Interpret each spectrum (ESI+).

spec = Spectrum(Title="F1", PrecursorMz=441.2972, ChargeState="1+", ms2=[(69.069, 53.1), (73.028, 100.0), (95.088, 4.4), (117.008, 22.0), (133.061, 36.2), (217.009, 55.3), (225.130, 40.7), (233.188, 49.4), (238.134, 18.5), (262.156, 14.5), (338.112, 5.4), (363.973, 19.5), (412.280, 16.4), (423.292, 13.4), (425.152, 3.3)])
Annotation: C26H42NaO4+; most likely C26H42O4 as [M+Na]+. No structure assigned. Class: Benzene and substituted derivatives. A better scan would help confirm this. It comes off at 9.6 min.
Structure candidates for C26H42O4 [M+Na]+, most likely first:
  Diisononyl phthalate, CC(C)CCCCCCOC(=O)c1ccccc1C(=O)OCCCCCCC(C)C 0.24
  Bis(3,5,5-trimethylhexyl) phthalate, CC(CCOC(=O)c1ccccc1C(=O)OCCC(C)CC(C)(C)C)CC(C)(C)C 0.05
  bis(2,6-dimethylheptyl) benzene-1,2-dicarboxylate, CC(C)CCCC(C)COC(=O)c1ccccc1C(=O)OCC(C)CCCC(C)C 0.04
  CCCCC(CC)CCOC(=O)c1ccccc1C(=O)OCC(C)CCC(C)CC 0.04
  bis(2-ethylheptyl) benzene-1,2-dicarboxylate, CCCCCC(CC)COC(=O)c1ccccc1C(=O)OCC(CC)CCCCC 0.03
  something else 0.60

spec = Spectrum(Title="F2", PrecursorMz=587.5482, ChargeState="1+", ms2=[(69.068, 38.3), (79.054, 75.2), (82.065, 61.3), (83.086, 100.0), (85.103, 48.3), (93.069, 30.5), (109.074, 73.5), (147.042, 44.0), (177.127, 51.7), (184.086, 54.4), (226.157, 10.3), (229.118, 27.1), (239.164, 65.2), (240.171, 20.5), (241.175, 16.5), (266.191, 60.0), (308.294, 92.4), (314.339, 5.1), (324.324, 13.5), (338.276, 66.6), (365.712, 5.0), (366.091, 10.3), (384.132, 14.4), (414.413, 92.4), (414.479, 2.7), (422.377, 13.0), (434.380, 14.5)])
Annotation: Tentative composition C36H72N2NaO2+. This ion alone may not settle the call. It comes off at 9.6 min.

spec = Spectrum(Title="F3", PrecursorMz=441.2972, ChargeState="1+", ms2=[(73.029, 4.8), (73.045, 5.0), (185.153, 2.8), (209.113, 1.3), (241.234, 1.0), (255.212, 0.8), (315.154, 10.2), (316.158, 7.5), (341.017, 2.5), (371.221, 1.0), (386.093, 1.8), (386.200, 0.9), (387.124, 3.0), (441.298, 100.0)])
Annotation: Fragment formulas: 185.153 C11H21O2+, 73.029 C3H5O2+. Tentative composition C26H42NaO4+. It comes off at 9.6 min.

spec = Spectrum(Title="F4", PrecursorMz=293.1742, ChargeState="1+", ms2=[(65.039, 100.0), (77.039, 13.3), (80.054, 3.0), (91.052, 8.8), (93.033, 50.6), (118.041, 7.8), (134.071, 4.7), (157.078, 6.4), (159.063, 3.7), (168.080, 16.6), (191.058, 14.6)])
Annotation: Assigned ions: 93.033 C6H5O+, 77.039 C6H5+, 65.039 C5H5+. Tentative composition C17H25O4+. Class: Benzene and substituted derivatives. It comes off at 9.7 min.

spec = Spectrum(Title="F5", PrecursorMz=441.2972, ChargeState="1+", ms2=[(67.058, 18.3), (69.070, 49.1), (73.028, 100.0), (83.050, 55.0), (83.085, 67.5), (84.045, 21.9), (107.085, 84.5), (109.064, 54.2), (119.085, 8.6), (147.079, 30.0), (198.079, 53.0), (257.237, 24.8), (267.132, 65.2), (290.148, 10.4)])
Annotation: Main product ions: 107.085 C8H11+, 83.085 C6H11+, 73.028 C3H5O2+. [M+Na]+ of C26H42O4; best candidate, uncertain: Maxacalcitol, C=C1C(=CC=C2CCCC3(C)C2CCC3C(C)OCCC(C)(C)O)CC(O)CC1O. Class: Steroids and steroid derivatives. It comes off at 9.7 min.
Structure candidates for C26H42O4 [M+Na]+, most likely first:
  Maxacalcitol, C=C1C(=CC=C2CCCC3(C)C2CCC3C(C)OCCC(C)(C)O)CC(O)CC1O 0.54
  something else 0.46

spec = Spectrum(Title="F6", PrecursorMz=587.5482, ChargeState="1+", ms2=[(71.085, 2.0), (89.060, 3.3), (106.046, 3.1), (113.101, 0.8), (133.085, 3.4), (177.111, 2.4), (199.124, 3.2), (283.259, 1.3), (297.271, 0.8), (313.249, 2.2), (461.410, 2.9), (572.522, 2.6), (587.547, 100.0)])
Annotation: By mass alone: 89.060 C4H9O2+, 71.085 C5H11+. Formula: undetermined. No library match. It comes off at 9.6 min.

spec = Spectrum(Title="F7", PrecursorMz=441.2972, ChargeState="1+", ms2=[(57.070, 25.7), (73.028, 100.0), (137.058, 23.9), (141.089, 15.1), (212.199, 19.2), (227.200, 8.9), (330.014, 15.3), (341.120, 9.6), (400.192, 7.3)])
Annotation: The ion is C26H42NaO4+. Class: Benzene and substituted derivatives. A better scan would help confirm this. It comes off at 9.6 min.
Structure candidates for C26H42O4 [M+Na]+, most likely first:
  Diisononyl phthalate, CC(C)CCCCCCOC(=O)c1ccccc1C(=O)OCCCCCCC(C)C 0.30
  Bis(3,5,5-trimethylhexyl) phthalate, CC(CCOC(=O)c1ccccc1C(=O)OCCC(C)CC(C)(C)C)CC(C)(C)C 0.06
  Di(2,6-dimethyl-4-heptyl) phthalate, CC(C)CC(CC(C)C)OC(=O)c1ccccc1C(=O)OC(CC(C)C)CC(C)C 0.04
  bis(2,5-dimethylheptyl) benzene-1,2-dicarboxylate, CCC(C)CCC(C)COC(=O)c1ccccc1C(=O)OCC(C)CCC(C)CC 0.03
  something else 0.57

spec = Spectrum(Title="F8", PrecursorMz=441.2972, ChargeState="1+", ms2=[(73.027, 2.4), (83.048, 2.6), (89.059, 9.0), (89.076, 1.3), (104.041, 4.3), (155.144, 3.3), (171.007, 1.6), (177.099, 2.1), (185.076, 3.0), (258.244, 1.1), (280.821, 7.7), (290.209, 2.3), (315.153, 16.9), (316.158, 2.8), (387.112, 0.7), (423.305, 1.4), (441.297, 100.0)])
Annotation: Tentative composition C26H42NaO4+. It comes off at 9.6 min.

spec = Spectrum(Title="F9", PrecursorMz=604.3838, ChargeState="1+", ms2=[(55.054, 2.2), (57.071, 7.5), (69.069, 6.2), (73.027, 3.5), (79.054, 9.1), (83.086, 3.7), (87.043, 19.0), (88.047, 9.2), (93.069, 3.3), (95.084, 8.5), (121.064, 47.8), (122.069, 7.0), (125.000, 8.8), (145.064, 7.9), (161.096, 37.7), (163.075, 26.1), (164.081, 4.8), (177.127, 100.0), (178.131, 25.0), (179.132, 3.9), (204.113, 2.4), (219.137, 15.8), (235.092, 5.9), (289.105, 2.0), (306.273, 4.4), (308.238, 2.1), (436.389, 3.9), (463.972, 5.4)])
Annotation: Fragment formulas: 219.137 C14H19O2+, 177.127 C12H17O+, 163.075 C10H11O2+, 161.096 C11H13O+, 121.064 C8H9O+, 87.043 C4H7O2+. [M+NH4]+ of C34H50O8; best candidate, uncertain: Cc1cc(CCC(=O)OCCOCCOCCOC(=O)CCc2cc(C)c(O)c(C(C)(C)C)c2)cc(C(C)(C)C)c1O. Class: Benzene and substituted derivatives. It comes off at 9.6 min.
Structure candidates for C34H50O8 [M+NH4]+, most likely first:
  Cc1cc(CCC(=O)OCCOCCOCCOC(=O)CCc2cc(C)c(O)c(C(C)(C)C)c2)cc(C(C)(C)C)c1O 0.70
  Cc1cc(CCC(=O)OCCOCCOCCOC(=O)CCc2cc(C)c(O)c(C(C)(C)C)c2)cc(CC(C)C)c1O 0.03
  something else 0.27

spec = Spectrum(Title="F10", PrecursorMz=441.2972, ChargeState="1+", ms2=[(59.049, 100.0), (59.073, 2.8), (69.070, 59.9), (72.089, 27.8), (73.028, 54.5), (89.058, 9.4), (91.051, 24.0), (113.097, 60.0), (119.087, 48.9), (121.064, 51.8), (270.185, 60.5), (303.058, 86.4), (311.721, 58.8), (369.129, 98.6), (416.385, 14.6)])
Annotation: Tentative composition C26H42NaO4+. A better scan would help confirm this. It comes off at 9.7 min.

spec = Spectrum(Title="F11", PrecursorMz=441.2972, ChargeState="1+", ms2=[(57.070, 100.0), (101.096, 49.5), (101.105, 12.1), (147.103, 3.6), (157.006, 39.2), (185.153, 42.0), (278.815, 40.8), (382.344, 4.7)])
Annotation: The ion is C26H42NaO4+. Class: Benzene and substituted derivatives. A better scan would help confirm this. It comes off at 9.6 min.
Structure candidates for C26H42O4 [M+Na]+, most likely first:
  Diisononyl phthalate, CC(C)CCCCCCOC(=O)c1ccccc1C(=O)OCCCCCCC(C)C 0.30
  Bis(3,5,5-trimethylhexyl) phthalate, CC(CCOC(=O)c1ccccc1C(=O)OCCC(C)CC(C)(C)C)CC(C)(C)C 0.06
  Di(2,6-dimethyl-4-heptyl) phthalate, CC(C)CC(CC(C)C)OC(=O)c1ccccc1C(=O)OC(CC(C)C)CC(C)C 0.04
  bis(2,5-dimethylheptyl) benzene-1,2-dicarboxylate, CCC(C)CCC(C)COC(=O)c1ccccc1C(=O)OCC(C)CCC(C)CC 0.03
  something else 0.57

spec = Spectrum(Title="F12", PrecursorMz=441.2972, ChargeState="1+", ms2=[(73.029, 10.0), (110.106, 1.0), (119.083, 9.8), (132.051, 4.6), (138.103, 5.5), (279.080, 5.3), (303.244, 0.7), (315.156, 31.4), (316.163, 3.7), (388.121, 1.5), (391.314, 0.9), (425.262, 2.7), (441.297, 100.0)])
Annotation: Assigned ions: 315.156 C17H24NaO4+, 73.029 C3H5O2+. C26H42NaO4+; most likely C26H42O4 as [M+Na]+. No structure assigned. Class: Benzene and substituted derivatives. It comes off at 9.5 min.
Structure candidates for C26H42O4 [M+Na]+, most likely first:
  Diisononyl phthalate, CC(C)CCCCCCOC(=O)c1ccccc1C(=O)OCCCCCCC(C)C 0.30
  Bis(3,5,5-trimethylhexyl) phthalate, CC(CCOC(=O)c1ccccc1C(=O)OCCC(C)CC(C)(C)C)CC(C)(C)C 0.03
  something else 0.67

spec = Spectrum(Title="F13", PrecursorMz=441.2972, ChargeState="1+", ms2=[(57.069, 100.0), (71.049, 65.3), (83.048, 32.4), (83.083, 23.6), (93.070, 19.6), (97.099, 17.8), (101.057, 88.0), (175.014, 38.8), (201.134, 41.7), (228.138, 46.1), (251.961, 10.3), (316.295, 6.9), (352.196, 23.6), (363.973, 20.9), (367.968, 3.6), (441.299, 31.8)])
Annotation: The ion is C26H42NaO4+. A better scan would help confirm this. It comes off at 9.5 min.

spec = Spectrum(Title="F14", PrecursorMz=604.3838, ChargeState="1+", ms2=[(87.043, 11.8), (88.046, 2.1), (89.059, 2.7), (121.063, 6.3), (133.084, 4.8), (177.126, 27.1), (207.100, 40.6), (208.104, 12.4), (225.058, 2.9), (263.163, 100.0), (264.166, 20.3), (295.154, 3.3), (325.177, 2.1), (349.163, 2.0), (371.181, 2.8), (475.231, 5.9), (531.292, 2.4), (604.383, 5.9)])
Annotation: The ion is C34H54NO8+. A better scan would help confirm this. It comes off at 9.6 min.

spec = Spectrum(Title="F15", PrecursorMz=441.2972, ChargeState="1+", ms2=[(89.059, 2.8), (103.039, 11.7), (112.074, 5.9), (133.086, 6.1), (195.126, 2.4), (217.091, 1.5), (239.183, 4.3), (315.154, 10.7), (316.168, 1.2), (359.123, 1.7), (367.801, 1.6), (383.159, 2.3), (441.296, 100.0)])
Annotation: C26H42NaO4+; most likely C26H42O4 as [M+Na]+. No structure assigned. It comes off at 9.7 min.

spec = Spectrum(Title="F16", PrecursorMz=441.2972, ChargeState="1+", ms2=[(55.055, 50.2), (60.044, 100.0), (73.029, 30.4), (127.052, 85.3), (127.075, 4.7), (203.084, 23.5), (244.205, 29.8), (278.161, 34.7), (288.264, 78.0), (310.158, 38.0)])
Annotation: The ion is C26H42NaO4+. A better scan would help confirm this. It comes off at 9.7 min.

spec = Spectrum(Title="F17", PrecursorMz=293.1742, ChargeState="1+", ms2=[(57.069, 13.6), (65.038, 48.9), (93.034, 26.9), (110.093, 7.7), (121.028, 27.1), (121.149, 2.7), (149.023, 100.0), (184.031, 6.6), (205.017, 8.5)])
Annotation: Fragment formulas: 149.023 C8H5O3+, 65.038 C5H5+. Tentatively 2-nonoxycarbonylbenzoic acid, CCCCCCCCCOC(=O)c1ccccc1C(=O)O or a related isomer (C17H24O4, [M+H]+). Class: Benzene and substituted derivatives. It comes off at 9.6 min.
Structure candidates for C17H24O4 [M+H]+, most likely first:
  monoisononyl phthalate, CC(C)CCCCCCOC(=O)c1ccccc1C(=O)O 0.12
  2-nonoxycarbonylbenzoic acid, CCCCCCCCCOC(=O)c1ccccc1C(=O)O 0.08
  something else 0.80

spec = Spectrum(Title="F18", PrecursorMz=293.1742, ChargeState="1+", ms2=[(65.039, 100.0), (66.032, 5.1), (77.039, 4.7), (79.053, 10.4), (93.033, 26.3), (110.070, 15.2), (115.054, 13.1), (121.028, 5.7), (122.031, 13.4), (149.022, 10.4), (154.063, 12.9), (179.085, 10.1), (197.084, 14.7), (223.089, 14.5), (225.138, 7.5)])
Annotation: Fragment formulas: 93.033 C6H5O+, 65.039 C5H5+. C17H25O4+; most likely C17H24O4 as [M+H]+. No structure assigned. It comes off at 9.6 min.
Structure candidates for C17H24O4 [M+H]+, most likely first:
  monoisononyl phthalate, CC(C)CCCCCCOC(=O)c1ccccc1C(=O)O 0.14
  2-nonoxycarbonylbenzoic acid, CCCCCCCCCOC(=O)c1ccccc1C(=O)O 0.10
  1-O-butyl 2-O-pentyl benzene-1,2-dicarboxylate, CCCCCOC(=O)c1ccccc1C(=O)OCCCC 0.04
  2-(6,6-dimethylheptoxycarbonyl)benzoic acid, CC(C)(C)CCCCCOC(=O)c1ccccc1C(=O)O 0.04
  something else 0.68

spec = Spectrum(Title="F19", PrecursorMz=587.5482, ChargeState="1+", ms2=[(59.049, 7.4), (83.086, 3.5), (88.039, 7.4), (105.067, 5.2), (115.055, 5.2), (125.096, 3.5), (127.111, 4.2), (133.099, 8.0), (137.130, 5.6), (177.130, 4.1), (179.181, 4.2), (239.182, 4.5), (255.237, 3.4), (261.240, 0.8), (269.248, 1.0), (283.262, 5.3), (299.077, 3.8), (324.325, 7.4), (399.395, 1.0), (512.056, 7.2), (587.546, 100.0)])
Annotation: Tentative composition C36H72N2NaO2+. This ion alone may not settle the call. It comes off at 9.6 min.

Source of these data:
MS platform: 6545 Q-TOF LC/MS
Study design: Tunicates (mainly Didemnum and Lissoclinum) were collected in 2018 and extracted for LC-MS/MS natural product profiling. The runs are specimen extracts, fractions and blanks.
This injection: run type: blank; method: Agilent 6545 Q-TOF LC/MS
Project: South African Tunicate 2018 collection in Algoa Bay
